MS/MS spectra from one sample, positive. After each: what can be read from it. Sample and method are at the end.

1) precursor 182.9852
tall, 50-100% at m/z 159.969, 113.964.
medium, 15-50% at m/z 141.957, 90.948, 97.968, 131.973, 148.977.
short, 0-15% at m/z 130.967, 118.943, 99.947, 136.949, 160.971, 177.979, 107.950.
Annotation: Reads as inorganic or metal-containing ion. RT = 619 s

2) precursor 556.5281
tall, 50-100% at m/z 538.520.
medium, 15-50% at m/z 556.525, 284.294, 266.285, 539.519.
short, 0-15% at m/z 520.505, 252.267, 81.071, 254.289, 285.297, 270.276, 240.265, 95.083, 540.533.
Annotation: Likely the lipid Cer 34:0;O3 (C34H69NO4, [M+H]+). RT = 538 s.
Fragment ions: 252.267 C17H34N+; 266.285 C18H36N+; 284.294 C18H38NO+; 538.520 C34H68NO3+ loss of H2O; 556.525 C34H70NO4+ (precursor)

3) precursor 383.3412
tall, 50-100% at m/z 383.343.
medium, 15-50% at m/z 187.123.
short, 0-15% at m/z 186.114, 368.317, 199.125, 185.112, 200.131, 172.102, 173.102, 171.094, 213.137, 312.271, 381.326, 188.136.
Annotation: Best ion formula, uncertain: C26H43N2+. RT = 561 s.
Fragment ions: 186.114 C12H14N2+•; 187.123 C12H15N2+; 200.131 C13H16N2+•; 368.317 C25H40N2+•; 383.343 C26H43N2+ (precursor)

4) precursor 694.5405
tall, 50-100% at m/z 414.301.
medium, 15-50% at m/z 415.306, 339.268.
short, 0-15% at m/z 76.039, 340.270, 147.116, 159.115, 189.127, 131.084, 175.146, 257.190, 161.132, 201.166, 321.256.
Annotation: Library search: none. Formula: undetermined. By mass alone: 161.132 C12H17+, 147.116 C11H15+, 76.039 C2H6NO2+. RT = 531 s

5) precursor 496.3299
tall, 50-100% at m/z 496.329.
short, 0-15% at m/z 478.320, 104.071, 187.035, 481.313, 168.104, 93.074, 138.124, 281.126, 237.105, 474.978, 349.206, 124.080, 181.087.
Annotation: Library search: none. Formula: undetermined. Losses from the precursor: H2O to 478.320. By mass alone: 104.071 C4H10NO2+. RT = 530 s

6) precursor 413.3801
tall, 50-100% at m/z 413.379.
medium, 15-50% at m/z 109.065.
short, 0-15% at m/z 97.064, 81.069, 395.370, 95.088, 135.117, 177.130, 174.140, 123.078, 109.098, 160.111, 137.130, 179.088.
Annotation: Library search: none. Candidate ion formulas, none certain: C29H49O+ (score 0.63, explains 42%). Under C29H49O+: peaks explained: 135.117 C10H15+, 109.065 C7H9O+, 97.064 C6H9O+, 81.069 C6H9+. RT = 569 s

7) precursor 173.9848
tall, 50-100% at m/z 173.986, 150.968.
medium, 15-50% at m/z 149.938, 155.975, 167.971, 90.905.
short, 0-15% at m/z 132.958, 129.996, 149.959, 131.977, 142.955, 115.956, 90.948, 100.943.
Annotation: Reads as inorganic or metal-containing ion. RT = 619 s

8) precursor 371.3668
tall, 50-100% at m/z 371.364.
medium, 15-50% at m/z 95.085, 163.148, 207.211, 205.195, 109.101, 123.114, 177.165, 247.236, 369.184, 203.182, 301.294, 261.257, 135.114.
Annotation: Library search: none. Candidate ion formulas, none certain: C27H47+ (score 0.25, explains 49%). By mass alone: 163.148 C12H19+, 109.101 C8H13+, 95.085 C7H11+. RT = 567 s

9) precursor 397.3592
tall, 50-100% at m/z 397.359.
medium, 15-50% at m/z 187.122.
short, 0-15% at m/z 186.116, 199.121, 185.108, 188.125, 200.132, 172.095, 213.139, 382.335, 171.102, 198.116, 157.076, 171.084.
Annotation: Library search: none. Candidate ion formulas, none certain: C27H45N2+ (score 0.16, explains 42%). By mass alone: 171.102 C9H15O3+. RT = 577 s

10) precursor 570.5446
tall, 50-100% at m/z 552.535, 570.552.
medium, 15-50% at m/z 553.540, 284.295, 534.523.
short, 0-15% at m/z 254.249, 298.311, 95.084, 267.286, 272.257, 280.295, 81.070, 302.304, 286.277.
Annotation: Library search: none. Candidate ion formulas, none certain: C35H72NO4+ (score 0.96, explains 58%). If right, neutral C35H71NO4, [M+H]+. Under C35H72NO4+: peaks explained: 552.535 C35H70NO3+, 534.523 C35H68NO2+, 302.304 C18H40NO2+, 298.311 C19H40NO+, 284.295 C18H38NO+, 272.257 C16H34NO2+, 81.070 C6H9+. Losses from the precursor: 2 H2O to 534.523. RT = 557 s
